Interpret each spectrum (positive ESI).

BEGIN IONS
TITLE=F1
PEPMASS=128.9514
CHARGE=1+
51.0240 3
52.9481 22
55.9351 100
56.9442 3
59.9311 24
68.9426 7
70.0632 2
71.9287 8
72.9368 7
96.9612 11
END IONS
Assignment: Likely inorganic or metal-containing ion.

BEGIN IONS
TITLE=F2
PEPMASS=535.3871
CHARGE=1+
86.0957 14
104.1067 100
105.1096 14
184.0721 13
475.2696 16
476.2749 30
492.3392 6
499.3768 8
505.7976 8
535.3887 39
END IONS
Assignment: Fragments with one fitting formula: 104.1067 C5H14NO+, 86.0957 C5H12N+. Commonly read as 104.1067 (choline), though other structures fit. Formula: undetermined. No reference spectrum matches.

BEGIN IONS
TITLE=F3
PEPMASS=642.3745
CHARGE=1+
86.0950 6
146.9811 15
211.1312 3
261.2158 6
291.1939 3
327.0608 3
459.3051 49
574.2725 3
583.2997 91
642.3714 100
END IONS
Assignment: Tentative composition C31H58NNaO9P+.
Fragment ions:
- m/z 642.3714 precursor
- m/z 583.2997 C28H49NaO9P+ loss of C3H9N
- m/z 146.9811 C2H5NaO4P+

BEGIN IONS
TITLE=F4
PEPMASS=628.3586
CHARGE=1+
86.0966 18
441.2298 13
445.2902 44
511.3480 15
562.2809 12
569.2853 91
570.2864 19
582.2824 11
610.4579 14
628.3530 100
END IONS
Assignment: Likely the lipid PC 22:2;O (C30H56NO9P, [M+Na]+).
Fragment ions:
- m/z 628.3530 precursor
- m/z 569.2853 C27H47NaO9P+ loss of C3H9N
- m/z 86.0966 C5H12N+

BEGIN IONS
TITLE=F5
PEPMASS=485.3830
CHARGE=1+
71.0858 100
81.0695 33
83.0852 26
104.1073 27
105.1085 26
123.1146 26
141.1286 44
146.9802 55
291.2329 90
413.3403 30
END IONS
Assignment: Tentative composition C28H53O6+.

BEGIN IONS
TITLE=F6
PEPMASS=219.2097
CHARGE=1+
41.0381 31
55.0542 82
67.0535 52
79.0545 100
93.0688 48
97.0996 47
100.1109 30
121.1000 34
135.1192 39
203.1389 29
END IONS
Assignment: Tentative composition C16H27+.
Fragment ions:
- m/z 121.1000 C9H13+ loss of C7H14
- m/z 93.0688 C7H9+
- m/z 79.0545 C6H7+
- m/z 67.0535 C5H7+
- m/z 55.0542 C4H7+
- m/z 41.0381 C3H5+

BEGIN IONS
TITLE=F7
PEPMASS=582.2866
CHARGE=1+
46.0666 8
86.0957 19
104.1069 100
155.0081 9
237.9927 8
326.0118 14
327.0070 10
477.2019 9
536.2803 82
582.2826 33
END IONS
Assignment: Neutral losses: CH2O2 to 536.2803. Fragments with one fitting formula: 104.1069 C5H14NO+, 86.0957 C5H12N+. Commonly read as 104.1069 (choline), 86.0957 (leucine or isoleucine immonium), though other structures fit. Formula: undetermined. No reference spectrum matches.

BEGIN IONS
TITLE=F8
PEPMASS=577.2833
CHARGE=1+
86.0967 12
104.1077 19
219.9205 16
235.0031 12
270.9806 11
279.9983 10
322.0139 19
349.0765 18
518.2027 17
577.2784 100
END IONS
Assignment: Fragments with one fitting formula: 104.1077 C5H14NO+, 86.0967 C5H12N+. Commonly read as 104.1077 (choline), though other structures fit. Formula: undetermined. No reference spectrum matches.

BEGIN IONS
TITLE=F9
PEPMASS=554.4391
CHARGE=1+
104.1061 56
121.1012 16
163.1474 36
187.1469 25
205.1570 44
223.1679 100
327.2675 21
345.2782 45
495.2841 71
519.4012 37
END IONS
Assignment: Neutral losses: H2O + NH3 to 519.4012. Fragments with one fitting formula: 163.1474 C12H19+, 121.1012 C9H13+, 104.1061 C5H14NO+. Commonly read as 104.1061 (choline), though other structures fit. Formula: undetermined. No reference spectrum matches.

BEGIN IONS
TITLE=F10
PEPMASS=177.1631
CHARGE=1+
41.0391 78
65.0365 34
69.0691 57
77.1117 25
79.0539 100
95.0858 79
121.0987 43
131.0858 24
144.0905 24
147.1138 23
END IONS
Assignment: Tentative composition C13H21+.
Fragment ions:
- m/z 95.0858 C7H11+ loss of C6H10
- m/z 79.0539 C6H7+ loss of C7H14
- m/z 69.0691 C5H9+
- m/z 41.0391 C3H5+

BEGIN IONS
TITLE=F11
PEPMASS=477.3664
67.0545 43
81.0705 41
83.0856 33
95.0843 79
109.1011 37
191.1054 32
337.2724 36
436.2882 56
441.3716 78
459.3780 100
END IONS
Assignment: Fragments with one fitting formula: 109.1011 C8H13+, 83.0856 C6H11+, 81.0705 C6H9+, 67.0545 C5H7+. Formula: undetermined. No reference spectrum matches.

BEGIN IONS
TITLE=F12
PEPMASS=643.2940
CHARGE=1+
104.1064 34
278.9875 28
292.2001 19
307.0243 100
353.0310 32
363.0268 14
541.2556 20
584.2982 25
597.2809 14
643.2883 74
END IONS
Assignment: Fragments with one fitting formula: 104.1064 C5H14NO+. Commonly read as 104.1064 (choline), though other structures fit. Formula: undetermined. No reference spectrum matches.

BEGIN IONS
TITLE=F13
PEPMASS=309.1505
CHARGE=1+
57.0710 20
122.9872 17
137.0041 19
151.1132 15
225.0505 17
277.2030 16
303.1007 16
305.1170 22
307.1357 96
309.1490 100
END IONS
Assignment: Fragments with one fitting formula: 57.0710 C4H9+. Formula: undetermined. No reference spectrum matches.

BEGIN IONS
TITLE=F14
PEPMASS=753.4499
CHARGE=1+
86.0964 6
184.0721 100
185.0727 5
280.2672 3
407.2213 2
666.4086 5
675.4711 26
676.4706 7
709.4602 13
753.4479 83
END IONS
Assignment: Neutral losses: CO2 to 709.4602. Fragments with one fitting formula: 86.0964 C5H12N+. Formula: undetermined. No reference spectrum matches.

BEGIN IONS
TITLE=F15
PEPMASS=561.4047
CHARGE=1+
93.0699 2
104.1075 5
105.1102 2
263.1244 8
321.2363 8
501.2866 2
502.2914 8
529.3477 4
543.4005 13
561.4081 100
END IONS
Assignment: Fragments with one fitting formula: 104.1075 C5H14NO+, 93.0699 C7H9+. Commonly read as 104.1075 (choline), though other structures fit. Formula: undetermined. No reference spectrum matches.

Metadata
Source: Homo sapiens
Acquired on: 6545 Q-TOF LC/MS
Dataset: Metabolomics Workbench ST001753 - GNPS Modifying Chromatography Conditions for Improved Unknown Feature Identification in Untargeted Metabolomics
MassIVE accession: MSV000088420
